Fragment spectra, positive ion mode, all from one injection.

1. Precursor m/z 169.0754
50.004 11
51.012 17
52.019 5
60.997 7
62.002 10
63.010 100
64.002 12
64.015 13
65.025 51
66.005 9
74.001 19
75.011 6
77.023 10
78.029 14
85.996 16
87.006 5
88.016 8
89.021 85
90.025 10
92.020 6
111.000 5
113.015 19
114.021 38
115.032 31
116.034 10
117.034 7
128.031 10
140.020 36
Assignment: Ion formula C11H9N2+; adduct and structure open. A better scan would help confirm this. Much of the strong signal is not assigned to this ion. Elutes at 1.6 min.

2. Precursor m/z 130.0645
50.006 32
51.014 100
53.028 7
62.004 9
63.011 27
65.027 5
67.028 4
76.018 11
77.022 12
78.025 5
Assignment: Ion formula probably C9H8N+. Much of the strong signal is not assigned to this ion. Elutes at 1.6 min.

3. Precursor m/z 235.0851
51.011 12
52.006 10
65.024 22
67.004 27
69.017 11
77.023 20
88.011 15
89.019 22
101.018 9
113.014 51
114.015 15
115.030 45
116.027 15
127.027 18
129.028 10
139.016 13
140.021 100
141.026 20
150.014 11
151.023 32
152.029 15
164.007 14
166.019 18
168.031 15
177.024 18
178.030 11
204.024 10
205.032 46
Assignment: Ion formula C15H11N2O+; adduct and structure open. A better scan would help confirm this. Much of the strong signal is not assigned to this ion. Elutes at 1.6 min.

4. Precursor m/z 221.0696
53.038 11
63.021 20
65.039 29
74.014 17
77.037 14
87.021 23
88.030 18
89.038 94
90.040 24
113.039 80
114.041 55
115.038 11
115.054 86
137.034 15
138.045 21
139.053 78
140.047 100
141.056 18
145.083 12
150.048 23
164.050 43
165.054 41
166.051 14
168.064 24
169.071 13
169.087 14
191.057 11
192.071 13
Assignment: Ion C14H9N2O+, likely [M+H]+ of C14H8N2O; structure open. Elutes at 1.5 min.

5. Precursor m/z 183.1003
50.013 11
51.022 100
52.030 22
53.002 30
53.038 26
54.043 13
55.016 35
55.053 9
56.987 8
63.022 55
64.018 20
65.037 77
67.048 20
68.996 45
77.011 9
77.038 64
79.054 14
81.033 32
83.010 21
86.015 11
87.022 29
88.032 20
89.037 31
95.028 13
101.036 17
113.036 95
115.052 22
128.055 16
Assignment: Ion C10H15O3+, likely [M+H]+ of C10H14O3; structure open. Elutes at 1.6 min.
Annotated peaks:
  51.022 C4H3+
  53.002 C3HO+
  53.038 C4H5+
  55.053 C4H7+
  63.022 C5H3+
  65.037 C5H5+
  68.996 C3HO2+
  77.038 C6H5+
  79.054 C6H7+
  81.033 C5H5O+
  89.037 C7H5+ (loss of C3H10O3)

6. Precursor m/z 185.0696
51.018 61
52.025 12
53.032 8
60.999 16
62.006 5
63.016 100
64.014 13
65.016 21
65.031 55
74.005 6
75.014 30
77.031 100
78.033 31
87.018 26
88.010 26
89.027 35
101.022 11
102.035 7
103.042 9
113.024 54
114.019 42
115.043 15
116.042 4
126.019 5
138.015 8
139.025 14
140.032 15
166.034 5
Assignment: Ion formula probably C11H9N2O+. A better scan would help confirm this. Much of the strong signal is not assigned to this ion. Elutes at 1.5 min.

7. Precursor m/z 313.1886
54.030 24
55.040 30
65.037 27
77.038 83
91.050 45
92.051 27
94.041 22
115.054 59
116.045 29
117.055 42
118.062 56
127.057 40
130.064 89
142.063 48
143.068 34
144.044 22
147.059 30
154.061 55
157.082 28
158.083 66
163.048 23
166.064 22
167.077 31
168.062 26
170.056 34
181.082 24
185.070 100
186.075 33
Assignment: Ion formula probably C19H25N2O2+. Much of the strong signal is not assigned to this ion. Elutes at 1.6 min.

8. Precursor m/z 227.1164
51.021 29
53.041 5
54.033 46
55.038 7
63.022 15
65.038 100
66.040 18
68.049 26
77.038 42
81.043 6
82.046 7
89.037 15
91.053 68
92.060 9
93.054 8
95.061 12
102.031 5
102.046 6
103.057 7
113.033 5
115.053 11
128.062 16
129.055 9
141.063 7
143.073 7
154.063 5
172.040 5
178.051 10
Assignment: Ion formula probably C14H15N2O+. Elutes at 1.6 min.
Annotated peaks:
  51.021 C4H3+
  54.033 C3H4N+
  63.022 C5H3+
  65.038 C5H5+
  68.049 C4H6N+
  77.038 C6H5+
  81.043 C4H5N2+
  89.037 C7H5+
  91.053 C7H7+
  95.061 C5H7N2+
  115.053 C9H7+
  154.063 C11H8N+ (loss of C3H7NO)

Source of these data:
Organism: Antarctic bacteria
MS platform: Agilent QTOF
Medium: M2
Data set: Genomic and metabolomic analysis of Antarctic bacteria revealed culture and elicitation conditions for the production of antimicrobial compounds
